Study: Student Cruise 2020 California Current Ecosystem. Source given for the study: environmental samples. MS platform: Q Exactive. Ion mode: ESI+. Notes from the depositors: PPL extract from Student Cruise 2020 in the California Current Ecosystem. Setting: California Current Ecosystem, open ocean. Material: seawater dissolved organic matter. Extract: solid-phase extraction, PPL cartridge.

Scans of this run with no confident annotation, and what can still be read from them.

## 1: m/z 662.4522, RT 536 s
{"x": [93.071,95.086,98.097,107.086,119.086,147.117,148.076,152.144,174.129,192.138,193.142,244.206,262.218,393.291,409.285,411.301,427.296,429.311,626.437,630.405,644.444,662.451], "ab": [2,2,5,3,2,3,6,2,2,9,3,4,2,3,4,20,4,17,3,2,16,100], "ion": ["C7H9+","C7H11+","C6H12N+","C8H11+","C9H11+","C11H15+","C9H10NO+","C10H18N+","C12H16N+","C12H18NO+","","C17H26N+","C17H28NO+","C26H37N2O+","C26H37N2O2+","C26H39N2O2+","C26H39N2O3+","C26H41N2O3+","","","C40H58N3O4+","precursor"]}
ID: Tentative composition C40H60N3O5+. (p = 0.81)

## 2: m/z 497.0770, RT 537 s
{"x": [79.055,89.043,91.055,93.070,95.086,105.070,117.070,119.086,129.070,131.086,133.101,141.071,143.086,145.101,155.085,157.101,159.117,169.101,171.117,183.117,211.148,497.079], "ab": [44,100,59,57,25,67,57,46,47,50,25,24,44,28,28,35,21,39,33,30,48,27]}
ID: Low-mass fragments fit 171.117 C13H15+, 157.101 C12H13+, 145.101 C11H13+, 143.086 C11H11+, 133.101 C10H13+, 131.086 C10H11+, 129.070 C10H9+, 119.086 C9H11+, 117.070 C9H9+, 105.070 C8H9+, 95.086 C7H11+, 93.070 C7H9+, 91.055 C7H7+, 79.055 C6H7+. Commonly read as 91.055 (benzyl or tropylium), though other structures fit. Formula: undetermined. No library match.

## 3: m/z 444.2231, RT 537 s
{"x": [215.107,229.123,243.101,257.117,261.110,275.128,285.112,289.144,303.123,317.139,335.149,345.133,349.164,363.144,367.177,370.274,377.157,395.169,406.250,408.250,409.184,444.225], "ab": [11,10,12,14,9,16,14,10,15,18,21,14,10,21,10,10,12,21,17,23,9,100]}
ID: Probably not a sample metabolite as such: calcium adduct ion, CaC18H39NO7Na+. (p = 0.54)
